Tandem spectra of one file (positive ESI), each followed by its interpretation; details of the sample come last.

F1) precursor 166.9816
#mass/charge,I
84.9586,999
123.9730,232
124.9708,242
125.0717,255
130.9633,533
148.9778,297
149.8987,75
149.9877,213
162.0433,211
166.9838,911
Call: Likely inorganic or metal-containing ion. This scan alone may not settle the call. Observed at 1.3 min.

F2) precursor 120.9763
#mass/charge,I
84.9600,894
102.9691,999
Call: Likely inorganic or metal-containing ion. This scan alone may not settle the call. Observed at 2.4 min.

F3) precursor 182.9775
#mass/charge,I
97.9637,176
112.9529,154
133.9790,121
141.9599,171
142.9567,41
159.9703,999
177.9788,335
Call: Likely inorganic or metal-containing ion. This scan alone may not settle the call. Observed at 1.8 min.

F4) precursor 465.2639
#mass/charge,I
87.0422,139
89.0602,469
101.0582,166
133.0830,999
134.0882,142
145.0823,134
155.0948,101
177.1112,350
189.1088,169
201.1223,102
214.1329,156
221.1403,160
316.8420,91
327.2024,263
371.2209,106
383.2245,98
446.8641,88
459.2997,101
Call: Small ions: 89.0602 C4H9O2+, 87.0422 C4H7O2+. Observed at 3.2 min.

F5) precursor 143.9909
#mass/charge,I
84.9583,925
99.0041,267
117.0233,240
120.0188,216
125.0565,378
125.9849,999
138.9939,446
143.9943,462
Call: Likely inorganic or metal-containing ion. This scan alone may not settle the call. Observed at 1.8 min.

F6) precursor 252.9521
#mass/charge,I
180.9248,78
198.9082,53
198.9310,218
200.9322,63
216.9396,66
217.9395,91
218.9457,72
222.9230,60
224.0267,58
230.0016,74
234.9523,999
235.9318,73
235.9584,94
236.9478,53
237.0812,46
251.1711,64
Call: Likely inorganic or metal-containing ion. This scan alone may not settle the call. Observed at 1.2 min.

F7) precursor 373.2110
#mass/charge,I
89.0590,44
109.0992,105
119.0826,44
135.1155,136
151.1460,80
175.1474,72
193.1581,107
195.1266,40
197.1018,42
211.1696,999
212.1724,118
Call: Tentative composition C15H33O10+. This scan alone may not settle the call. Observed at 3.1 min.
Assigned peaks: 211.1696 = C13H23O2+; 197.1018 = C7H17O6+; 193.1581 = C13H21O+; 175.1474 = C13H19+; 135.1155 = C10H15+; 89.0590 = C4H9O2+

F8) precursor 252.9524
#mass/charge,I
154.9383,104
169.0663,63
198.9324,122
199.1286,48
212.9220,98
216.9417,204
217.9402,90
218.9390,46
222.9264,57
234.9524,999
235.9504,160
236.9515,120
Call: Likely inorganic or metal-containing ion. Observed at 2.2 min.

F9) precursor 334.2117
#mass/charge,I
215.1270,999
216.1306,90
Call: Formula candidates: C18H28N3O3+ 0.32. Observed at 2.6 min.

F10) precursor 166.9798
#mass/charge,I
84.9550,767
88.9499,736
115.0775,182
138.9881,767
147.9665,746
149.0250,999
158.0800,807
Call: Likely inorganic or metal-containing ion. This scan alone may not settle the call. Observed at 1.3 min.

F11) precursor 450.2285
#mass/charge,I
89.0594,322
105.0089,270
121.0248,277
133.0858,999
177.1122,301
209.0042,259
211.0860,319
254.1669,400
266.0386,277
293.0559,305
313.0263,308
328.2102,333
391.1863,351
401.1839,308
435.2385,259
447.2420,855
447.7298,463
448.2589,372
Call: Small ions: 89.0594 C4H9O2+. Observed at 3.3 min.

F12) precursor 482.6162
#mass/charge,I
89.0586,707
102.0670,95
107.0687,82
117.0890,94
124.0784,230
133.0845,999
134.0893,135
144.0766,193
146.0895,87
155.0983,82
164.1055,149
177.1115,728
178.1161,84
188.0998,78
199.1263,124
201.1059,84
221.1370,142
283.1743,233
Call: Small ions: 107.0687 C4H11O3+, 89.0586 C4H9O2+. Observed at 3.8 min.

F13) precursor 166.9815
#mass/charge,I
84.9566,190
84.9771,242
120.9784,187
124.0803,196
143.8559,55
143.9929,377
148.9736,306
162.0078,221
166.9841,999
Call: Likely inorganic or metal-containing ion. This scan alone may not settle the call. Observed at 1.9 min.

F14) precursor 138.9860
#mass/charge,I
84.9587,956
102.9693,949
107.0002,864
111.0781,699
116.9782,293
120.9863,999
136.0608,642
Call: Likely inorganic or metal-containing ion. This scan alone may not settle the call. Observed at 1.1 min.

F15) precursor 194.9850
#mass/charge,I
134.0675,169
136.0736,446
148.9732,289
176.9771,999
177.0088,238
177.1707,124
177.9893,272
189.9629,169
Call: Likely inorganic or metal-containing ion. This scan alone may not settle the call. Observed at 1.8 min.

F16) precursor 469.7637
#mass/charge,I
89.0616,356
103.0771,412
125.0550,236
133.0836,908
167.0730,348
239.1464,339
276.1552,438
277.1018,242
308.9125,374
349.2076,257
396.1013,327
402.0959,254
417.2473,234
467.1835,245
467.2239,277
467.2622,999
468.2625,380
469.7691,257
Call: Small ions: 103.0771 C5H11O2+, 89.0616 C4H9O2+. Observed at 3.4 min.

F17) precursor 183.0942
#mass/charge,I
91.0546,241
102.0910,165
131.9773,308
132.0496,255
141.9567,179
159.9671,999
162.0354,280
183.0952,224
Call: Likely inorganic or metal-containing ion. This scan alone may not settle the call. Observed at 1.8 min.

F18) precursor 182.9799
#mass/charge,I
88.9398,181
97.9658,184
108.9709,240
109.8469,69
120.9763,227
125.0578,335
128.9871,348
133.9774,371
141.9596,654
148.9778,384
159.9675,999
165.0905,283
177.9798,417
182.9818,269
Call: Likely inorganic or metal-containing ion. This scan alone may not settle the call. Observed at 1.9 min.

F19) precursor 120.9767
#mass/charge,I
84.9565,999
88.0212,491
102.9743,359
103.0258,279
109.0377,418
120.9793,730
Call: Likely inorganic or metal-containing ion. Observed at 4.0 min.

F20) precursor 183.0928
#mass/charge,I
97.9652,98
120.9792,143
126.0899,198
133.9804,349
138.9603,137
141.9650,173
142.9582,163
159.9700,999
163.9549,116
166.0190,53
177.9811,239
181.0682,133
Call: Likely calcium adduct ion: CaC8H17NO+. Observed at 1.3 min.

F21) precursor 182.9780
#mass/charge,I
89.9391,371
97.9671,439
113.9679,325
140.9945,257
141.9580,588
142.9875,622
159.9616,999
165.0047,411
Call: Likely inorganic or metal-containing ion. This scan alone may not settle the call. Observed at 1.2 min.

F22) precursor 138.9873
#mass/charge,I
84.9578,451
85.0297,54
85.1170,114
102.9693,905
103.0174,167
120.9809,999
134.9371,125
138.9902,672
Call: Likely inorganic or metal-containing ion. This scan alone may not settle the call. Observed at 2.4 min.

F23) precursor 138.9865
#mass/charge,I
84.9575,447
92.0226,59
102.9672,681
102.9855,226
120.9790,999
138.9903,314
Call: Likely inorganic or metal-containing ion. Observed at 1.6 min.

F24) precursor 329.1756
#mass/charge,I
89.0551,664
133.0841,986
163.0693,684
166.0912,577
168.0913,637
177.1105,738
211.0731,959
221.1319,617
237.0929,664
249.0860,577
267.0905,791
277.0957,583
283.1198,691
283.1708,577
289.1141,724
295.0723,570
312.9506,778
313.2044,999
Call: Tentative composition C20H25O4+. Much of the strong signal is not assigned to this ion. Observed at 3.0 min.

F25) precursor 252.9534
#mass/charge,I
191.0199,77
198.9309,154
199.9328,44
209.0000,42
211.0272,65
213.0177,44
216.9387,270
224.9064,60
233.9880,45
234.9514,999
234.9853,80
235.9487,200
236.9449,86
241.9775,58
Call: Likely inorganic or metal-containing ion. Observed at 1.6 min.

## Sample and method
Sample origin: Homo sapiens
Mass spectrometer: maXis
Study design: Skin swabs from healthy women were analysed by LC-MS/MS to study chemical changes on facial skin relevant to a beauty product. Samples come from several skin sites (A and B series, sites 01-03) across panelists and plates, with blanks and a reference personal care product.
Method: C18 reverse phase, ESI positive, maXis
Extract: ethanol-water 1:1
Clinical group: healthy
Material: facial skin swab
Study: Shiseido skin samples
MassIVE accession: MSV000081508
